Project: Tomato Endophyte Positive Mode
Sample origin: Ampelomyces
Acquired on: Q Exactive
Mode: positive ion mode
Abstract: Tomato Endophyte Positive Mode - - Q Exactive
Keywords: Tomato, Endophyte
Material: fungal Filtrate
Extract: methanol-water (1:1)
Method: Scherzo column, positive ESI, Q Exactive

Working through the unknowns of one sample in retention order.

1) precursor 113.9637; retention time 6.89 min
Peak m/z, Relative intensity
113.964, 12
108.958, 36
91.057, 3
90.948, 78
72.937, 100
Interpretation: Reads as iron adduct ion (FeC2H4NO+). Estimated probability 0.97.

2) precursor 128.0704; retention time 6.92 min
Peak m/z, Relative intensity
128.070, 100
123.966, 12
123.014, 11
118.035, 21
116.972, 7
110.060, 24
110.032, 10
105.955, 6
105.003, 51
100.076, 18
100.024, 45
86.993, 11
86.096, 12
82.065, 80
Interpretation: Ion formula C6H10NO2+; adduct and structure open. Possibly formed in the source.

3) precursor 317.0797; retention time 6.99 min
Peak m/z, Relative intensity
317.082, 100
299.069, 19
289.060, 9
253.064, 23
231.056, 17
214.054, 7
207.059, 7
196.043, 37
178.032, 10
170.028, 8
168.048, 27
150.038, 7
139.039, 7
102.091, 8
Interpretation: Tentative composition C12H17N2O6S+. Likely class: Carboxylic acids and derivatives. Estimated probability 0.87.
Annotated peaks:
102.091: C5H12NO+
139.039: C7H7O3+
150.038: C8H8NS+
168.048: C8H10NOS+
170.028: C7H8NO2S+
178.032: C9H8NOS+
196.043: C9H10NO2S+
207.059: C10H11N2OS+
214.054: C9H12NO3S+
231.056: C9H13NO4S+•
253.064: C11H13N2O3S+ (loss of CH2O2 + H2O)
299.069: C12H15N2O5S+ (loss of H2O)
317.082: C12H17N2O6S+ precursor

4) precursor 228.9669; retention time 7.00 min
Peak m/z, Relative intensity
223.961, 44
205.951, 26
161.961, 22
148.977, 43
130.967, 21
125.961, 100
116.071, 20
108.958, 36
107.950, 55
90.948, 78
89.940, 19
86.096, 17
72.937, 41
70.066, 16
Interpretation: Likely inorganic or metal-containing ion. Estimated probability 0.80.

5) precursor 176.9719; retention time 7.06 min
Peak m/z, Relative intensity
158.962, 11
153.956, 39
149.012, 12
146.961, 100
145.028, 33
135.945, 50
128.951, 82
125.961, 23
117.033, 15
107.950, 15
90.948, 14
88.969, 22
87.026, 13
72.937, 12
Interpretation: Reads as iron adduct ion (FeC4H6N2ONa+). Estimated probability 0.93.

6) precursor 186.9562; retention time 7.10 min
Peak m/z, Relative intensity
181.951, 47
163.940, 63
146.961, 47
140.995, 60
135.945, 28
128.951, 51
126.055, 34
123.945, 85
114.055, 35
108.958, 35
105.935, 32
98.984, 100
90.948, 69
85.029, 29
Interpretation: Likely inorganic or metal-containing ion. Estimated probability 0.80.

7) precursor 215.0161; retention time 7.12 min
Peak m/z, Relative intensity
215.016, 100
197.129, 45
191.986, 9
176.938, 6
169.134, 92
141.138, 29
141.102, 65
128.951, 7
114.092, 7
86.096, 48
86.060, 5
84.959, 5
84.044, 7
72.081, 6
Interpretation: Not annotated.

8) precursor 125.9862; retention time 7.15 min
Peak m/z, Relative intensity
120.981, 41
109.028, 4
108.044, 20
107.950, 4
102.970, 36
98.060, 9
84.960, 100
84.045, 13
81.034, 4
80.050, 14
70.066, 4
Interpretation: Reads as calcium adduct ion (CaC3H4NO2+). Estimated probability 0.65.

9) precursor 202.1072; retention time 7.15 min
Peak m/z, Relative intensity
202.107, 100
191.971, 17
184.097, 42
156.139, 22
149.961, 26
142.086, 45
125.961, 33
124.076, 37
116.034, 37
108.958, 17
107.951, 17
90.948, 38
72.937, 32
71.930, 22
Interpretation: Ion formula C9H16NO4+; adduct and structure open.

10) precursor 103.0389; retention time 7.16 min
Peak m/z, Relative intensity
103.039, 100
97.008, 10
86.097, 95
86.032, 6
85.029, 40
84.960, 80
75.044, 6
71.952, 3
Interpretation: Neutral losses: H2O to 85.029. Small ions: 85.029 C4H5O2+, 75.044 C3H7O2+.

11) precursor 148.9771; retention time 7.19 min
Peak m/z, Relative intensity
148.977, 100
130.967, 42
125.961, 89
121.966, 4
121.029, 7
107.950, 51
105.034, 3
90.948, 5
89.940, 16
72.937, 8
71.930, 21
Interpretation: Reads as iron adduct ion (FeC2H7NO3+). Estimated probability 0.97.

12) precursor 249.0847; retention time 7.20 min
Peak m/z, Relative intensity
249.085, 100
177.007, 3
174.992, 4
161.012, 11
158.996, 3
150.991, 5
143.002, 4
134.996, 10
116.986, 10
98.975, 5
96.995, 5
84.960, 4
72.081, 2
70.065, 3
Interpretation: Ion formula C10H14N2NaO4+; adduct and structure open. Another ion of the same compound would help confirm this.

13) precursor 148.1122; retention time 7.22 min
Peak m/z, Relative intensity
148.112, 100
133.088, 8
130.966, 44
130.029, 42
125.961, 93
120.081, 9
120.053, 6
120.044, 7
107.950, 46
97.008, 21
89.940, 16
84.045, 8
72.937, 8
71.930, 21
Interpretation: Tentative composition C10H14N+. Possibly formed in the source. Some main peaks are unassigned, so the spectrum may be mixed.

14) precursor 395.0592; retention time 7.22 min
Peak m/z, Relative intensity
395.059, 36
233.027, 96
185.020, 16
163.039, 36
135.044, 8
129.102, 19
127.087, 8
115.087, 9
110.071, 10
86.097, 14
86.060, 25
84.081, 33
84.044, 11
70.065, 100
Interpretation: Small ions: 129.102 C6H13N2O+, 127.087 C6H11N2O+, 115.087 C5H11N2O+, 110.071 C5H8N3+, 86.097 C5H12N+, 86.060 C4H8NO+, 84.081 C5H10N+, 84.044 C4H6NO+, 70.065 C4H8N+. Candidate ion formulas, none certain: C14H15N6O4S2+ (score 0.43, explains 95%).

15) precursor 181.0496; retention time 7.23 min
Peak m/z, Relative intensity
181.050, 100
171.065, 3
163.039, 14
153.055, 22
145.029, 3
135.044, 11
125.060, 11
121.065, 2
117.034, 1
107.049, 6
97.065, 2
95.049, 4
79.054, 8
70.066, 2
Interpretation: Neutral losses: H2O to 163.039, CO to 153.055, CH2O2 to 135.044, C2H2O3 to 107.049. Small ions: 153.055 C8H9O3+, 125.060 C7H9O2+, 121.065 C8H9O+, 107.049 C7H7O+, 95.049 C6H7O+, 79.054 C6H7+.

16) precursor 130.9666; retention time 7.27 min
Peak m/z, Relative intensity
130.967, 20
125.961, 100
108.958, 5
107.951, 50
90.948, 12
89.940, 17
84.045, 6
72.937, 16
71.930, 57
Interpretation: Likely inorganic or metal-containing ion. Estimated probability 0.80.

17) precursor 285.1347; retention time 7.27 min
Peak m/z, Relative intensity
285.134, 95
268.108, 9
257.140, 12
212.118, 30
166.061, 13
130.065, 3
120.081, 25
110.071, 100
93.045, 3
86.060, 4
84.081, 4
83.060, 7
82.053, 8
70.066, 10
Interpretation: Likely CYCLO(-HIS-PHE), O=C1NC(Cc2cnc[nH]2)C(=O)NC1Cc1ccccc1 or a close isomer (C15H16N4O2, [M+H]+). Estimated probability 0.71.
Annotated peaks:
70.066: C4H8N+
83.060: C4H7N2+
110.071: C5H8N3+
120.081: C8H10N+
166.061: C7H8N3O2+
212.118: C13H14N3+ (loss of C2H3NO2)
257.140: C14H17N4O+ (loss of CO)
268.108: C15H14N3O2+ (loss of NH3)
285.134: C15H17N4O2+ precursor
Structure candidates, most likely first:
CYCLO(-HIS-PHE), O=C1NC(Cc2cnc[nH]2)C(=O)NC1Cc1ccccc1 as [M+H]+, p=0.71
Phe-his, NC(Cc1ccccc1)C(=O)NC(Cc1cnc[nH]1)C(=O)O as [M+H-H2O]+, p=0.09
something else, p=0.20

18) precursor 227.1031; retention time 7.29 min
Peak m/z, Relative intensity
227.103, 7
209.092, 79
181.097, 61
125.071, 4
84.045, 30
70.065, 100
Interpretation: [M+H]+ of C10H14N2O4; a weak lead is Cyclo(Pro-Glu), O=C(O)CCC1NC(=O)C2CCCN2C1=O or something close to it. Estimated probability 0.63.
Annotated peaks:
70.065: C4H8N+
84.045: C4H6NO+
125.071: C6H9N2O+
181.097: C9H13N2O2+ (loss of CH2O2)
209.092: C10H13N2O3+ (loss of H2O)
227.103: C10H15N2O4+ precursor
Structure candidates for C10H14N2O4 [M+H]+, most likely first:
Cyclo(Pro-Glu), O=C(O)CCC1NC(=O)C2CCCN2C1=O, p=0.63
CC(C(=O)O)N1CC(=O)N2CCCC2C1=O, p=0.04
something else, p=0.33

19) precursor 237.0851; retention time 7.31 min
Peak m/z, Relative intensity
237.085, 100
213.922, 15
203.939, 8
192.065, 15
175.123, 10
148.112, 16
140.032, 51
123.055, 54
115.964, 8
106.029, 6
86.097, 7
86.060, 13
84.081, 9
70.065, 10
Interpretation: Likely formula C9H14N2O4 ([M+Na]+, ion C9H14N2NaO4+). Another ion of the same compound would help confirm this. Estimated probability 0.83.
Annotated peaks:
70.065: C4H8N+
84.081: C5H10N+
86.060: C4H8NO+
86.097: C5H12N+
106.029: C6H4NO+
123.055: C6H7N2O+
140.032: C4H7NNaO3+ (loss of C5H7NO)
237.085: C9H14N2NaO4+ precursor

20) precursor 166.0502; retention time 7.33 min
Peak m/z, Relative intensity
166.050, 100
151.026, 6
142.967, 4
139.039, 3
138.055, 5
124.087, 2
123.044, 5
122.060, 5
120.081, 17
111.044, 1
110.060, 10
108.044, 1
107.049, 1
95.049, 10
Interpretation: Likely formula C8H7NO3 ([M+H]+, ion C8H8NO3+). Estimated probability 0.87.
Annotated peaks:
95.049: C6H7O+ (loss of C2HNO2)
107.049: C7H7O+ (loss of CHNO2)
108.044: C6H6NO+ (loss of C2H2O2)
110.060: C6H8NO+ (loss of C2O2)
111.044: C6H7O2+ (loss of C2HNO)
122.060: C7H8NO+ (loss of CO2)
123.044: C7H7O2+ (loss of HNCO)
138.055: C7H8NO2+ (loss of CO)
139.039: C7H7O3+ (loss of HCN)
151.026: C7H5NO3+•
166.050: C8H8NO3+ precursor
Structure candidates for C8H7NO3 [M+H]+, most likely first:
Coixol, COc1ccc2nc(O)oc2c1, p=0.45
5-methoxy-3H-1,3-benzoxazol-2-one, COc1ccc2oc(=O)[nH]c2c1, p=0.11
something else, p=0.44

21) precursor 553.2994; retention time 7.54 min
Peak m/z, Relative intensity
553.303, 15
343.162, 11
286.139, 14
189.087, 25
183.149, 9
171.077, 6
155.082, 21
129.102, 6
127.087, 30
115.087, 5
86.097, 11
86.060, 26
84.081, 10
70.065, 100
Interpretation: [M+Na]+ of C28H42N4O6; a weak lead is Kukoamine A, O=C(CCc1ccc(O)c(O)c1)NCCCNCCCCNCCCNC(=O)CCc1ccc(O)c(O)c1 or something close to it. Another ion of the same compound would help confirm this. Estimated probability 0.58.
Annotated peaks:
70.065: C4H8N+
84.081: C5H10N+
86.060: C4H8NO+
86.097: C5H12N+
115.087: C5H11N2O+
127.087: C6H11N2O+
129.102: C6H13N2O+
155.082: C7H11N2O2+
171.077: C7H11N2O3+
183.149: C10H19N2O+
189.087: C7H13N2O4+
553.303: C28H42N4NaO6+ precursor

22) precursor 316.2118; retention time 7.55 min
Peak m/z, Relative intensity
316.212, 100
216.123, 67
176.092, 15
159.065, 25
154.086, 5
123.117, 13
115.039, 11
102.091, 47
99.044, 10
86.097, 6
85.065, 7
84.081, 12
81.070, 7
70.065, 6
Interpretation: Tentatively COC(=O)CCC(=O)OCCN1C(C)(C)CC(O)CC1(C)C (C16H29NO5, [M+H]+). Estimated probability 0.63.
Annotated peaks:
70.065: C4H8N+
81.070: C6H9+
84.081: C5H10N+
85.065: C5H9O+
86.097: C5H12N+
99.044: C5H7O2+
102.091: C5H12NO+
115.039: C5H7O3+
123.117: C9H15+
154.086: C8H12NO2+
159.065: C7H11O4+
176.092: C7H14NO4+
216.123: C10H18NO4+
316.212: C16H30NO5+ precursor
Structure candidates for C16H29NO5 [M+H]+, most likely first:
COC(=O)CCC(=O)OCCN1C(C)(C)CC(O)CC1(C)C, p=0.63
C=C(CC(=O)OC)OOCCN1C(C)(C)CC(O)CC1(C)C, p=0.06
COC(=O)CCC(=O)OCCN1C(C)(C)CCC(O)C1(C)C, p=0.03
something else, p=0.28

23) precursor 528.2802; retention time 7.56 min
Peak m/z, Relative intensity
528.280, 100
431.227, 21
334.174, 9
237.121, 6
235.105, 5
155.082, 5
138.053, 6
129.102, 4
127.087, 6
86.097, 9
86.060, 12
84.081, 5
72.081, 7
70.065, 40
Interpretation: Likely formula C25H39N5O6 ([M+Na]+, ion C25H39N5NaO6+). Likely class: Polypeptides. Another ion of the same compound would help confirm this. Estimated probability 0.88.
Annotated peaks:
70.065: C4H8N+
72.081: C4H10N+
84.081: C5H10N+
86.060: C4H8NO+
86.097: C5H12N+
127.087: C6H11N2O+
129.102: C6H13N2O+
138.053: C5H9NNaO2+
155.082: C7H11N2O2+
235.105: C10H16N2NaO3+
237.121: C10H18N2NaO3+
334.174: C15H25N3NaO4+
431.227: C20H32N4NaO5+ (loss of C5H7NO)
528.280: C25H39N5NaO6+ precursor

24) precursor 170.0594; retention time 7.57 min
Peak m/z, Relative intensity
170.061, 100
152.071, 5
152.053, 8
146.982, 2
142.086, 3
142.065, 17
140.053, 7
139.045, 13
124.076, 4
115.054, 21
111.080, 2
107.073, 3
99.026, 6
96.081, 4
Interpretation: Ion formula C11H8NO+; adduct and structure open.

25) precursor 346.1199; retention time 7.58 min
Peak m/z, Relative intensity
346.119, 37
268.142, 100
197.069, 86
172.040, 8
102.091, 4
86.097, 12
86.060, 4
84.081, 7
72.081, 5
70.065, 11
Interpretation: Tentatively CC1(C)SC(CNC(=O)C(N)c2ccccc2)NC1C(=O)O (C15H21N3O3S, [M+Na]+). Likely class: Carboxylic acids and derivatives. Another ion of the same compound would help confirm this. Estimated probability 0.63.
Annotated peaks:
70.065: C4H8N+
72.081: C4H10N+
84.081: C5H10N+
86.097: C5H12N+
102.091: C5H12NO+
172.040: C5H11NNaO2S+
197.069: C10H10N2NaO+
268.142: C14H19N3NaO+ (loss of CH2O2S)
346.119: C15H21N3NaO3S+ precursor

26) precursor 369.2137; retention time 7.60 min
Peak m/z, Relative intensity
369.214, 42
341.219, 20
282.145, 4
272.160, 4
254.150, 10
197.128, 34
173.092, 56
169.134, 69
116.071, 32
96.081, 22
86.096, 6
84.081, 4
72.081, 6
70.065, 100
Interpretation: Likely Pro-Val-Gly-Pro, CC(C)C(NC(=O)C1CCCN1)C(=O)NCC(=O)N1CCCC1C(=O)O or a close isomer (C17H28N4O5, [M+H]+). Likely class: Polypeptides. Estimated probability 0.71.
Annotated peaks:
70.065: C4H8N+
72.081: C4H10N+
84.081: C5H10N+
86.096: C5H12N+
96.081: C6H10N+
116.071: C5H10NO2+
169.134: C9H17N2O+
173.092: C7H13N2O3+
197.128: C10H17N2O2+
254.150: C12H20N3O3+
272.160: C12H22N3O4+ (loss of C5H7NO)
341.219: C16H29N4O4+ (loss of CO)
369.214: C17H29N4O5+ precursor
Structure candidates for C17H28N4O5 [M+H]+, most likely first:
Pro-Val-Gly-Pro, CC(C)C(NC(=O)C1CCCN1)C(=O)NCC(=O)N1CCCC1C(=O)O, p=0.71
something else, p=0.29

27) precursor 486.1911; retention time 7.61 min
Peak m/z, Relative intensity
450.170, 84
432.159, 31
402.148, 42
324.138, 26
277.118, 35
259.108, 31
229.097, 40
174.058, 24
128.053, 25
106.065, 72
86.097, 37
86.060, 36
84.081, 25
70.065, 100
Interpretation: Neutral losses: 2 H2O to 450.170, 3 H2O to 432.159, C6H10O5 to 324.138. Small ions: 106.065 C7H8N+, 86.097 C5H12N+, 86.060 C4H8NO+, 84.081 C5H10N+, 70.065 C4H8N+. Candidate ion formulas, none certain: C21H32N3O8S+ (score 0.26, explains 100%).

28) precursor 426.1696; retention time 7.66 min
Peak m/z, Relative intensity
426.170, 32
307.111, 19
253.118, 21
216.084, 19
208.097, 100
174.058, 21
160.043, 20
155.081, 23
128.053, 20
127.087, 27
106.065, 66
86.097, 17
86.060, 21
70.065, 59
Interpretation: Small ions: 155.081 C7H11N2O2+, 127.087 C6H11N2O+, 106.065 C7H8N+, 86.097 C5H12N+, 86.060 C4H8NO+, 70.065 C4H8N+. Candidate ion formulas, none certain: C19H28N3O6S+ (score 0.43, explains 100%).

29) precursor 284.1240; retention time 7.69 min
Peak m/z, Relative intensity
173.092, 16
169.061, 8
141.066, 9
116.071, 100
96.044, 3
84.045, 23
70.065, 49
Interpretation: [M+H]+ of C12H17N3O5; a weak lead is O=C1CCC(C(=O)NCC(=O)N2CCCC2C(=O)O)N1 or something close to it. Estimated probability 0.64.
Annotated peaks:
70.065: C4H8N+
84.045: C4H6NO+
116.071: C5H10NO2+
141.066: C6H9N2O2+
169.061: C7H9N2O3+
173.092: C7H13N2O3+
Structure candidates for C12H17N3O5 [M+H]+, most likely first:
O=C1CCC(C(=O)NCC(=O)N2CCCC2C(=O)O)N1, p=0.64
Cyclopetide 2, O=C(O)CCC1N=C(O)C2CCCN2C(=O)CN=C1O, p=0.05
something else, p=0.31
